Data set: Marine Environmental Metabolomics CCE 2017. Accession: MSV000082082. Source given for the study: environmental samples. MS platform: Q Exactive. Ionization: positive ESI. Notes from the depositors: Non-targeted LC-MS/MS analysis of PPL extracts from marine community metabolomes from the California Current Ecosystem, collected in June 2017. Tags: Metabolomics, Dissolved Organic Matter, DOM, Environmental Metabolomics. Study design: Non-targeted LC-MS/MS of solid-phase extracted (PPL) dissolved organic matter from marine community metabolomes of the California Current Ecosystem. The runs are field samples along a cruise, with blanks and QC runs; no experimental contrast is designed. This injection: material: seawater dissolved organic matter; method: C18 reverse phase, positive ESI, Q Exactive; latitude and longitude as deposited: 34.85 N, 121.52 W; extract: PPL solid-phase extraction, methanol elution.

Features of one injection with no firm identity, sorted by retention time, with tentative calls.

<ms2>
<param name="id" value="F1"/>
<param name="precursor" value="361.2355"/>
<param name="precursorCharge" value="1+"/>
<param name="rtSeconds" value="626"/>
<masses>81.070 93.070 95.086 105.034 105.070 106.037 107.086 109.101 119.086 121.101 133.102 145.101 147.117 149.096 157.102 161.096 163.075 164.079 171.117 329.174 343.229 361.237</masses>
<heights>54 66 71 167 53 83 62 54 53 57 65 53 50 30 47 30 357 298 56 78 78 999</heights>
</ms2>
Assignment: Fragments with one fitting formula: 149.096 C10H13O+, 147.117 C11H15+, 119.086 C9H11+, 109.101 C8H13+, 107.086 C8H11+, 105.070 C8H9+, 95.086 C7H11+, 93.070 C7H9+, 81.070 C6H9+.

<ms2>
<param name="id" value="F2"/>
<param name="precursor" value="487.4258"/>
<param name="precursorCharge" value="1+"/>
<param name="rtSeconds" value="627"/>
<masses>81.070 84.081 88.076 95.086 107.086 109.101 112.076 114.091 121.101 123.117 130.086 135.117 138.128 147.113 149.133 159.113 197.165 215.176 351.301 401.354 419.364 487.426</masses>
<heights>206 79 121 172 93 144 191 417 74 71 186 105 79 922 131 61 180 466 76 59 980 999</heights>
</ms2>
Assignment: Fragments with one fitting formula: 149.133 C11H17+, 147.113 C6H15N2O2+, 138.128 C9H16N+, 135.117 C10H15+, 130.086 C6H12NO2+, 123.117 C9H15+, 114.091 C6H12NO+, 112.076 C6H10NO+, 109.101 C8H13+, 107.086 C8H11+, 95.086 C7H11+, 88.076 C4H10NO+, 84.081 C5H10N+, 81.070 C6H9+.

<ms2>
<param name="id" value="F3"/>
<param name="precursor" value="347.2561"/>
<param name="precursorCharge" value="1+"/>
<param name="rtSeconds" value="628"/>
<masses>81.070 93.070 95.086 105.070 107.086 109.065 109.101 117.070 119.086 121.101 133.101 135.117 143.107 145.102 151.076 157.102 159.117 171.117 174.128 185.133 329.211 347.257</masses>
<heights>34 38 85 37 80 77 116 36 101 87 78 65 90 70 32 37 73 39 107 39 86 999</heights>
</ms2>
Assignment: Fragments with one fitting formula: 143.107 C8H15O2+, 135.117 C10H15+, 119.086 C9H11+, 117.070 C9H9+, 109.101 C8H13+, 109.065 C7H9O+, 107.086 C8H11+, 105.070 C8H9+, 95.086 C7H11+, 93.070 C7H9+, 81.070 C6H9+.

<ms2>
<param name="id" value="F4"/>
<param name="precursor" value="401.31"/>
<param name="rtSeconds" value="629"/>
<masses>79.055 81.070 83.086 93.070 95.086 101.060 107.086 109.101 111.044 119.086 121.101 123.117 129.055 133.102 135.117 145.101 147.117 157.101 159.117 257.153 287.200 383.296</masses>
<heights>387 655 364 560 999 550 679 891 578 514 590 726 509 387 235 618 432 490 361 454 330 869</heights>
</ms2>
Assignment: Fragments with one fitting formula: 147.117 C11H15+, 135.117 C10H15+, 129.055 C6H9O3+, 123.117 C9H15+, 119.086 C9H11+, 111.044 C6H7O2+, 109.101 C8H13+, 107.086 C8H11+, 101.060 C5H9O2+, 95.086 C7H11+, 93.070 C7H9+, 83.086 C6H11+, 81.070 C6H9+, 79.055 C6H7+.

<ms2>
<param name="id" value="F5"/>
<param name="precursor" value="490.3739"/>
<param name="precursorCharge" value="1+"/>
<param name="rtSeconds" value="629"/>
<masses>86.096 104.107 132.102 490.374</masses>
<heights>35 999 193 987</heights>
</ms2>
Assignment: Fragments with one fitting formula: 132.102 C6H14NO2+, 104.107 C5H14NO+. Often a marker: 104.107 (choline); isomers are possible.

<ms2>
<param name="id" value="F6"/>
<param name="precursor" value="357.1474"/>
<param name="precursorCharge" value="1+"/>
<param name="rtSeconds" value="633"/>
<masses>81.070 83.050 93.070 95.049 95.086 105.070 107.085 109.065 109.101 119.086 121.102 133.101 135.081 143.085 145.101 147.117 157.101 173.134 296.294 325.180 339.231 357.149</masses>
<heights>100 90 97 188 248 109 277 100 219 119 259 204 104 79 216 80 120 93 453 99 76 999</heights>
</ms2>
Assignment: Fragments with one fitting formula: 147.117 C11H15+, 143.085 C11H11+, 135.081 C9H11O+, 119.086 C9H11+, 109.101 C8H13+, 109.065 C7H9O+, 107.085 C8H11+, 105.070 C8H9+, 95.086 C7H11+, 95.049 C6H7O+, 93.070 C7H9+, 83.050 C5H7O+, 81.070 C6H9+.

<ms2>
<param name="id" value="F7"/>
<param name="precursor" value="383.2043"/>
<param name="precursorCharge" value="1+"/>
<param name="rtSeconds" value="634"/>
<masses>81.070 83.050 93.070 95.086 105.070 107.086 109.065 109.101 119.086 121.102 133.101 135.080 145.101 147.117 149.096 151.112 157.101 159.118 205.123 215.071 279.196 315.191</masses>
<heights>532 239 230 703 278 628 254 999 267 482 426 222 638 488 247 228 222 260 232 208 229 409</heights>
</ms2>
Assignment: Fragments with one fitting formula: 151.112 C10H15O+, 149.096 C10H13O+, 147.117 C11H15+, 135.080 C9H11O+, 119.086 C9H11+, 109.101 C8H13+, 109.065 C7H9O+, 107.086 C8H11+, 105.070 C8H9+, 95.086 C7H11+, 93.070 C7H9+, 83.050 C5H7O+, 81.070 C6H9+.

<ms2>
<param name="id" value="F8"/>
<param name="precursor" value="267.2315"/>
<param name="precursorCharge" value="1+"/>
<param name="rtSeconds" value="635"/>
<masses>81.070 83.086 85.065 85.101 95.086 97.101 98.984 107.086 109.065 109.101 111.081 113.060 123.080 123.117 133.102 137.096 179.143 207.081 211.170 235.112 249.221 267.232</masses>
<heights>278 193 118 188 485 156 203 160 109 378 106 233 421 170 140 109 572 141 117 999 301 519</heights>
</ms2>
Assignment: Fragments with one fitting formula: 137.096 C9H13O+, 123.117 C9H15+, 123.080 C8H11O+, 113.060 C6H9O2+, 111.081 C7H11O+, 109.101 C8H13+, 109.065 C7H9O+, 107.086 C8H11+, 97.101 C7H13+, 95.086 C7H11+, 85.101 C6H13+, 85.065 C5H9O+, 83.086 C6H11+, 81.070 C6H9+.

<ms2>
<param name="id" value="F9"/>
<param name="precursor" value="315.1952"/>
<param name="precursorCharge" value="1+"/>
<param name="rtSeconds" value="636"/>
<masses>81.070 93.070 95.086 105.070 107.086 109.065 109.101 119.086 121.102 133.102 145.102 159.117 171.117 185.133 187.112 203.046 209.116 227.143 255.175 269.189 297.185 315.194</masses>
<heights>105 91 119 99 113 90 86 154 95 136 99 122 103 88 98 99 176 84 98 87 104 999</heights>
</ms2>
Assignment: Fragments with one fitting formula: 171.117 C13H15+, 119.086 C9H11+, 109.101 C8H13+, 109.065 C7H9O+, 107.086 C8H11+, 105.070 C8H9+, 95.086 C7H11+, 93.070 C7H9+, 81.070 C6H9+.

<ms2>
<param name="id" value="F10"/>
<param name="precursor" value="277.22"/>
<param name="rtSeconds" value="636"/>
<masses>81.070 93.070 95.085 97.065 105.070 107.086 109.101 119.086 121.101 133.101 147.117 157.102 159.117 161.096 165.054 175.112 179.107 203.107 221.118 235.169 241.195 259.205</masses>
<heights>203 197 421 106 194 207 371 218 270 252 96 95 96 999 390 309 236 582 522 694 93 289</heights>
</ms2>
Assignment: Unknown.

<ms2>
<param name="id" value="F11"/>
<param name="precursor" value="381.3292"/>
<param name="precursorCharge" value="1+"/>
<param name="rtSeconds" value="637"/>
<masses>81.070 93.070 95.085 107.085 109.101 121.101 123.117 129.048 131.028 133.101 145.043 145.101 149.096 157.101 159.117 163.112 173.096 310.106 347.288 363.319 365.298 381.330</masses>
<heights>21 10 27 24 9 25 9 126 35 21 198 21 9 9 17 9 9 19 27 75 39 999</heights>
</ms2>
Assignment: Fragments with one fitting formula: 107.085 C8H11+, 95.085 C7H11+, 93.070 C7H9+, 81.070 C6H9+.

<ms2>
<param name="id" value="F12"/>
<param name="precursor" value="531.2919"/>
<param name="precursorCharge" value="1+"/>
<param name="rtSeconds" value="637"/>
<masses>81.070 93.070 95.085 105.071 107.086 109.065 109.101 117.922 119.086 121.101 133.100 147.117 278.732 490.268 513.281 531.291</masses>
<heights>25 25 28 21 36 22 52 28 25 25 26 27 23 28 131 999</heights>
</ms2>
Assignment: Fragments with one fitting formula: 147.117 C11H15+, 119.086 C9H11+, 109.101 C8H13+, 109.065 C7H9O+, 107.086 C8H11+, 105.071 C8H9+, 95.085 C7H11+, 93.070 C7H9+, 81.070 C6H9+.

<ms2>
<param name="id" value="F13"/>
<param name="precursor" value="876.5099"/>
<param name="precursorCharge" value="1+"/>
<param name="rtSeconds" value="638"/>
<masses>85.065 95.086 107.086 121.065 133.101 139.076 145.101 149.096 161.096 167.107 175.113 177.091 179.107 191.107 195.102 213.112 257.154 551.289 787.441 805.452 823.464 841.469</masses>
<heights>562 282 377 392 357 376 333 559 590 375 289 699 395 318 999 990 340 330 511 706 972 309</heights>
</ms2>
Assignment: Fragments with one fitting formula: 149.096 C10H13O+, 139.076 C8H11O2+, 121.065 C8H9O+, 107.086 C8H11+, 95.086 C7H11+, 85.065 C5H9O+.

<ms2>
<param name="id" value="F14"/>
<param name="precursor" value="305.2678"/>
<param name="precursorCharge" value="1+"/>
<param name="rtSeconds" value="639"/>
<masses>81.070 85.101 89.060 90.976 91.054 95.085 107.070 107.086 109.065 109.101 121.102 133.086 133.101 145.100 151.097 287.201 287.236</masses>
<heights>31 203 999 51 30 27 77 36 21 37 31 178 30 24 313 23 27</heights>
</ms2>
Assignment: Fragments with one fitting formula: 151.097 C6H15O4+, 107.070 C4H11O3+, 89.060 C4H9O2+, 85.101 C6H13+. Often a marker: 89.060 (polyethylene glycol unit); isomers are possible.

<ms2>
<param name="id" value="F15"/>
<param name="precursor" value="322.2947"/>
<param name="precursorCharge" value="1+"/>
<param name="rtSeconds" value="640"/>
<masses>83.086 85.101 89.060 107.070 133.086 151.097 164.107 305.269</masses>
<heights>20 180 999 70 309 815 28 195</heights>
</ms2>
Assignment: Fragments with one fitting formula: 151.097 C6H15O4+, 107.070 C4H11O3+, 89.060 C4H9O2+, 85.101 C6H13+. Often a marker: 89.060 (polyethylene glycol unit); isomers are possible.

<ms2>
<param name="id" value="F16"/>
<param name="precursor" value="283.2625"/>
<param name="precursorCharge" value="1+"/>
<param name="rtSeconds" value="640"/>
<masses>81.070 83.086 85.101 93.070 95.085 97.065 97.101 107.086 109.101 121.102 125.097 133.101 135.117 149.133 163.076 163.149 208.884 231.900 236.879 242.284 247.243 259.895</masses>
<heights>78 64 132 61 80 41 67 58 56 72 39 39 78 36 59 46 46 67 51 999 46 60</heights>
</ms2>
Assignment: Fragments with one fitting formula: 109.101 C8H13+, 97.101 C7H13+, 95.085 C7H11+, 85.101 C6H13+, 83.086 C6H11+, 81.070 C6H9+.

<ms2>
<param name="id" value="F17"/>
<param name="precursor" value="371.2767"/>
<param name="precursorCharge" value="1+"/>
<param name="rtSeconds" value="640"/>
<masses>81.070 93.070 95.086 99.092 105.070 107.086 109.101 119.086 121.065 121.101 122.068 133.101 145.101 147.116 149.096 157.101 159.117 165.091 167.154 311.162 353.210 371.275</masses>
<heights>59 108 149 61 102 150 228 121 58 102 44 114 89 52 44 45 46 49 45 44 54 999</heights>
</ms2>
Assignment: Fragments with one fitting formula: 167.154 C10H19N2+, 149.096 C10H13O+, 147.116 C11H15+, 121.065 C8H9O+, 119.086 C9H11+, 109.101 C8H13+, 107.086 C8H11+, 105.070 C8H9+, 99.092 C5H11N2+, 95.086 C7H11+, 93.070 C7H9+, 81.070 C6H9+.

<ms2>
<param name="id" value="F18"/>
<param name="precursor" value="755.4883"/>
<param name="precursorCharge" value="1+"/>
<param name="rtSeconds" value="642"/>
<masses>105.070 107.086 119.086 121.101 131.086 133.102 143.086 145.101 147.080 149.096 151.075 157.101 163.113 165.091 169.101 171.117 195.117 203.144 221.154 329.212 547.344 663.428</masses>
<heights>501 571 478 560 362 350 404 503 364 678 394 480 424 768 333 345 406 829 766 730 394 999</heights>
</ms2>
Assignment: Fragments with one fitting formula: 171.117 C13H15+, 169.101 C13H13+, 149.096 C10H13O+, 147.080 C10H11O+, 143.086 C11H11+, 131.086 C10H11+, 119.086 C9H11+, 107.086 C8H11+, 105.070 C8H9+.

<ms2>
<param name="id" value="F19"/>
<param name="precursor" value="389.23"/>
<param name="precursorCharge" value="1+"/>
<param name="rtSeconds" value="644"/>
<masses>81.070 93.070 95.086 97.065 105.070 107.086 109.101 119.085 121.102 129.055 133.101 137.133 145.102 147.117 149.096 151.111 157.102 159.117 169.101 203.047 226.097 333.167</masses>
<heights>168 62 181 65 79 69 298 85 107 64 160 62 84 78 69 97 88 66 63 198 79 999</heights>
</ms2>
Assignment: Fragments with one fitting formula: 169.101 C13H13+, 151.111 C10H15O+, 147.117 C11H15+, 137.133 C10H17+, 129.055 C6H9O3+, 119.085 C9H11+, 109.101 C8H13+, 107.086 C8H11+, 105.070 C8H9+, 97.065 C6H9O+, 95.086 C7H11+, 93.070 C7H9+, 81.070 C6H9+.

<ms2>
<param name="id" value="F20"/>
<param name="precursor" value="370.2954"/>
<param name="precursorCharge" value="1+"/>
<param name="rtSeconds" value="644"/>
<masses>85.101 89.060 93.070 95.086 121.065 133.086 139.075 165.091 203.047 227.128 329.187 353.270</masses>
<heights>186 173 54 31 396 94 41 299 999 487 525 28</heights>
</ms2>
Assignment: Fragments with one fitting formula: 165.091 C10H13O2+, 121.065 C8H9O+, 93.070 C7H9+, 89.060 C4H9O2+, 85.101 C6H13+. Often a marker: 89.060 (polyethylene glycol unit); isomers are possible.

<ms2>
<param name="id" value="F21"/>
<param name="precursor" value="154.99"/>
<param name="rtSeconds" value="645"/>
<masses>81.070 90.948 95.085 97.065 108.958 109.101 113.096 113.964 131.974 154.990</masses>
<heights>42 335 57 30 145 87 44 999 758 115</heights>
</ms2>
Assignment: Probably not a sample metabolite as such: iron adduct ion, FeC4H7N2O+.

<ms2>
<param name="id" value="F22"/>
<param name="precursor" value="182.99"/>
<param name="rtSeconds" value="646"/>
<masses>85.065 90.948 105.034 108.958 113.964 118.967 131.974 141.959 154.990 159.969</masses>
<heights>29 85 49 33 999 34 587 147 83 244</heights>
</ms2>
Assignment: Reads as inorganic or metal-containing ion.
